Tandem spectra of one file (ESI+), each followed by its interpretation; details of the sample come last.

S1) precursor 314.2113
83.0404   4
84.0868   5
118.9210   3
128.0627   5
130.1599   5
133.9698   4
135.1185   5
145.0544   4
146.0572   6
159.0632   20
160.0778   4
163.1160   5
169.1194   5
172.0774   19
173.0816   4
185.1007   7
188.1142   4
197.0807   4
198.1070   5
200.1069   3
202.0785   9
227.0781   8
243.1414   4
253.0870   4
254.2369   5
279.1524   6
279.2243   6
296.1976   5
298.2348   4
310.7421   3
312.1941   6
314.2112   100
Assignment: Likely formula C20H27NO2 ([M+H]+, ion C20H28NO2+). RT = 340 s

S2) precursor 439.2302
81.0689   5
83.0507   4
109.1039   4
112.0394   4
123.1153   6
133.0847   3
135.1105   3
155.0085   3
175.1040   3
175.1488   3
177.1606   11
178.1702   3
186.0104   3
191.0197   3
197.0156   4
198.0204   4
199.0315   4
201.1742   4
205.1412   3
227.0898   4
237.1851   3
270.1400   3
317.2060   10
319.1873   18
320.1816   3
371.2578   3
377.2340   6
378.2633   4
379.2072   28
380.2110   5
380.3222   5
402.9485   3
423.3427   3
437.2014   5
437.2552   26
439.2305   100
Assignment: Tentative composition C21H36NaO8+. RT = 341 s

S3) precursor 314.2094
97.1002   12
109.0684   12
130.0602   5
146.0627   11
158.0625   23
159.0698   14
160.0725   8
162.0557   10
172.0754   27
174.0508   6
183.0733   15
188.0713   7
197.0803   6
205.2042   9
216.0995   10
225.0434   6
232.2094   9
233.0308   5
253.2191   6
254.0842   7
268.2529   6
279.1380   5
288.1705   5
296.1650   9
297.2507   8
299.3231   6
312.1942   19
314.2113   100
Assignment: Tentative composition C20H28NO2+. A better scan would help confirm this. RT = 341 s

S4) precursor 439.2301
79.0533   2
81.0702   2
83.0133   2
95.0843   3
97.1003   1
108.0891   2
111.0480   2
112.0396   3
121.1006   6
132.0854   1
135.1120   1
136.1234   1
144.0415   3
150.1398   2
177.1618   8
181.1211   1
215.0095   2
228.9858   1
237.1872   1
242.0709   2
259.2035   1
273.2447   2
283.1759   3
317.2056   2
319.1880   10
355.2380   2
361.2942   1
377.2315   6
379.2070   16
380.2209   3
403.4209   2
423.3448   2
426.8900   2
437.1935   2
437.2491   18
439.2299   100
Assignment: Ion formula C21H36NaO8+; adduct and structure open. A better scan would help confirm this. RT = 342 s

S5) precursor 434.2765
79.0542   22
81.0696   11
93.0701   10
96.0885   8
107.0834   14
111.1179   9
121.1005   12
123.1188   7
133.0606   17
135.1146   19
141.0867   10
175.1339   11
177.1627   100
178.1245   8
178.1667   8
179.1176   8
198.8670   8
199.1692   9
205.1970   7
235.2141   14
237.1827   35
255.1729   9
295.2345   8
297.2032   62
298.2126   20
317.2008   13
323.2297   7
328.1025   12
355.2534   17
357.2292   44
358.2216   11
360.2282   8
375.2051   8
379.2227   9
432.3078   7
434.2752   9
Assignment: Tentative composition C21H40NO8+. A better scan would help confirm this. RT = 343 s.
Peaks: 434.2752 = C21H40NO8+ (precursor) | 358.2216 = C18H32NO6+ (loss of C3H8O2) | 297.2032 = C17H29O4+ (loss of C4H11NO4) | 255.1729 = C18H23O+ (loss of C3H17NO7) | 237.1827 = C15H25O2+ (loss of C6H15NO6) | 199.1692 = C12H23O2+ | 177.1627 = C13H21+ | 175.1339 = C12H17N+• | 121.1005 = C9H13+ | 93.0701 = C7H9+ | 81.0696 = C6H9+ | 79.0542 = C6H7+

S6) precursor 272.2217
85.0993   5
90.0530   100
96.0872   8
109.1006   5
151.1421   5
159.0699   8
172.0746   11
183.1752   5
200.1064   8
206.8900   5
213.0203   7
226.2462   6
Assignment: Ion formula C15H30NO3+; adduct and structure open. Much of the strong signal is not assigned to this ion. RT = 343 s

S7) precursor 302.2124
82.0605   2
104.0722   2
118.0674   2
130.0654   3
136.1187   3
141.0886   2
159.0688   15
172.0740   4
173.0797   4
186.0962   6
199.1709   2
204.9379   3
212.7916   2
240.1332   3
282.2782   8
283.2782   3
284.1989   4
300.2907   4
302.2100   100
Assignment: Tentative composition C19H28NO2+. A better scan would help confirm this. RT = 343 s

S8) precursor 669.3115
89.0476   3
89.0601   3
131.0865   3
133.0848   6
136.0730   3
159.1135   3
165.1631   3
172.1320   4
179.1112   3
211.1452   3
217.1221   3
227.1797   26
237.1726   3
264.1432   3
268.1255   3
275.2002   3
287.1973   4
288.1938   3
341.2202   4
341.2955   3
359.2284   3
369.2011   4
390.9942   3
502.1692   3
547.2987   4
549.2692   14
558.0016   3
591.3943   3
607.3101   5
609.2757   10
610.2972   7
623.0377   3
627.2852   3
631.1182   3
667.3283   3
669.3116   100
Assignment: Fragments with one fitting formula: 165.1631 C12H21+, 89.0601 C4H9O2+. RT = 344 s

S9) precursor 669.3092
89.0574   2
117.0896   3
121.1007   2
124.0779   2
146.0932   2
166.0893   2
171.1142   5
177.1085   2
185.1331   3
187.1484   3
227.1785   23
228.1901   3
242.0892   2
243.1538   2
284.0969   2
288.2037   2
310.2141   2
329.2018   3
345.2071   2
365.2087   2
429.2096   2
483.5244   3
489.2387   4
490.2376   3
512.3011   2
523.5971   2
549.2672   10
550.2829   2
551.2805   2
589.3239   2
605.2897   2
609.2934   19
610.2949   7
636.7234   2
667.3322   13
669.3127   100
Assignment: Mass differences fit CH2O2 + H2O to 605.2897. Fragments with one fitting formula: 121.1007 C9H13+. RT = 344 s

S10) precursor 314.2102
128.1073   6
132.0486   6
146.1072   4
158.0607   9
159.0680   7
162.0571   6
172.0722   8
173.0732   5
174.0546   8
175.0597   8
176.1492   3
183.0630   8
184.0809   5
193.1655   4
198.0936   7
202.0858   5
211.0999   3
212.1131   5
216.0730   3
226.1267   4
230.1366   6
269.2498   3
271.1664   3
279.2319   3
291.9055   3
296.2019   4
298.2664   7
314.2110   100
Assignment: Tentative composition C20H28NO2+. RT = 344 s

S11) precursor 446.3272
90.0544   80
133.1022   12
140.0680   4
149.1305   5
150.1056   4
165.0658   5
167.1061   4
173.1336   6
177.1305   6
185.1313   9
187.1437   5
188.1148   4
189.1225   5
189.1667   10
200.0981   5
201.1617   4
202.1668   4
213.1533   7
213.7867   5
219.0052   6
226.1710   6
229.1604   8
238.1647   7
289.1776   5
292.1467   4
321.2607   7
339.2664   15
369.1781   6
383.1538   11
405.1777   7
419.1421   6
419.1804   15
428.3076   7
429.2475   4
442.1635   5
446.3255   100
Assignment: Tentative composition C27H44NO4+. Class: Steroids and steroid derivatives. RT = 345 s.
Peaks: 446.3255 = C27H44NO4+ (precursor) | 339.2664 = C24H35O+ (loss of C3H9NO3) | 289.1776 = C18H25O3+ (loss of C9H19NO) | 185.1313 = C14H17+ | 167.1061 = C10H15O2+ | 90.0544 = C3H8NO2+

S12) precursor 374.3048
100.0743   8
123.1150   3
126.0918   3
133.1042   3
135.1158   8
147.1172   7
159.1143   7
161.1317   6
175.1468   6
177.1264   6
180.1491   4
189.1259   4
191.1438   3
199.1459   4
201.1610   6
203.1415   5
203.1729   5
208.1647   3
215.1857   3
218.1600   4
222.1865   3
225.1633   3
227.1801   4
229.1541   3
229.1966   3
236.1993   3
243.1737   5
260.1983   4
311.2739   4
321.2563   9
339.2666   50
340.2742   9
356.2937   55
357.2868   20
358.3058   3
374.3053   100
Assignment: Ion formula C24H40NO2+; adduct and structure open. A better scan would help confirm this. RT = 346 s.
Peaks: 374.3053 = C24H40NO2+ (precursor) | 356.2937 = C24H38NO+ (loss of H2O) | 340.2742 = C24H36O+• | 339.2666 = C24H35O+ (loss of H2O + NH3) | 321.2563 = C24H33+ (loss of 2 H2O + NH3) | 243.1737 = C17H23O+ (loss of C7H17NO) | 236.1993 = C15H26NO+ (loss of C9H14O) | 203.1415 = C14H19O+ (loss of C10H21NO) | 189.1259 = C13H17O+ (loss of C11H23NO) | 177.1264 = C12H17O+ (loss of C12H23NO) | 175.1468 = C13H19+ (loss of C11H21NO2) | 161.1317 = C12H17+ | 135.1158 = C10H15+ | 100.0743 = C5H10NO+
Chance of each structure: CC(CCC(N)=O)C1CCC2C3CC=C4CC(O)CCC4(C)C3CCC12C as [M+H]+ 28% | CC(CCC(=O)O)C1CCC2C3CCC4CC(N)CCC4(C)C3CC(O)C12C as [M+H-H2O]+ 12% | something else 60%

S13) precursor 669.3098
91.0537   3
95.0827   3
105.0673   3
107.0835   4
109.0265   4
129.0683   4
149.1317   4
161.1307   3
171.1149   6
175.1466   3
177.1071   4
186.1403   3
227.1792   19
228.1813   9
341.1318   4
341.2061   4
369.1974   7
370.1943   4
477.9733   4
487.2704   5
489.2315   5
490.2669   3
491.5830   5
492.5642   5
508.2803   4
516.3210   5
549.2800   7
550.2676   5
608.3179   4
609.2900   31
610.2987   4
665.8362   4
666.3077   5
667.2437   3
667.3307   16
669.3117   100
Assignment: Fragments with one fitting formula: 149.1317 C11H17+, 91.0537 C7H7+. RT = 346 s

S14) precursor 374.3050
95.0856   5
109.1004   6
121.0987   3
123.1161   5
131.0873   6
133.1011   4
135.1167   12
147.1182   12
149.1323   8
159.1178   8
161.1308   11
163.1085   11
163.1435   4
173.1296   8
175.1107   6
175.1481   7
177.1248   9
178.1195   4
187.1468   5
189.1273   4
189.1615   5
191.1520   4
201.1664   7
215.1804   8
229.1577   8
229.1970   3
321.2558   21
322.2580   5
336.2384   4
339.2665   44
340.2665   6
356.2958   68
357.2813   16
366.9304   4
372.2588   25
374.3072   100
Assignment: Mass differences fit H2O + NH3 to 339.2665. Fragments with one fitting formula: 163.1435 C7H19N2O2+, 149.1323 C11H17+, 135.1167 C10H15+, 133.1011 C10H13+, 123.1161 C9H15+, 109.1004 C8H13+, 95.0856 C7H11+. RT = 347 s

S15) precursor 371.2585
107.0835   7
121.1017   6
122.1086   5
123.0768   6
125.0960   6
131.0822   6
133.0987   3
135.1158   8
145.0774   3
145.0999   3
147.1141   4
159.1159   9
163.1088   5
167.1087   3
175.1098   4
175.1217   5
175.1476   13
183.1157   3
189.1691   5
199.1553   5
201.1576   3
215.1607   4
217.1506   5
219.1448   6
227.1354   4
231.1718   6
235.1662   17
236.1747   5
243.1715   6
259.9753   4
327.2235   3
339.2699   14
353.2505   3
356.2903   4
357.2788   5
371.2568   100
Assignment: Tentative composition C24H35O3+. RT = 347 s

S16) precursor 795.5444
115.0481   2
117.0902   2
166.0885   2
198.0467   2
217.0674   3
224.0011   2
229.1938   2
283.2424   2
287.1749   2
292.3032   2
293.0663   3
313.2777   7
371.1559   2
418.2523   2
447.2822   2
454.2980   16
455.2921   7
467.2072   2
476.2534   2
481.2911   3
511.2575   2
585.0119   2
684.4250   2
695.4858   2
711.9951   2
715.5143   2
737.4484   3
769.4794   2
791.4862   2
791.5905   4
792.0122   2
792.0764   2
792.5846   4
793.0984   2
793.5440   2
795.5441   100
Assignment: Tentative composition C39H80NaO14+. This ion alone may not settle the call. RT = 348 s

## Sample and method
Species: Homo sapiens
MS platform: maXis
Study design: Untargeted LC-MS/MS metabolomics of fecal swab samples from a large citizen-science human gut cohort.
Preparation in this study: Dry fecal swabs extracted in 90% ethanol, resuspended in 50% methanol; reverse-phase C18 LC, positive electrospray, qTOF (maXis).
Clinical group: healthy
Material: feces
Extract: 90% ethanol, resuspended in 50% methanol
Data set: AmericanGut3K dataset
MassIVE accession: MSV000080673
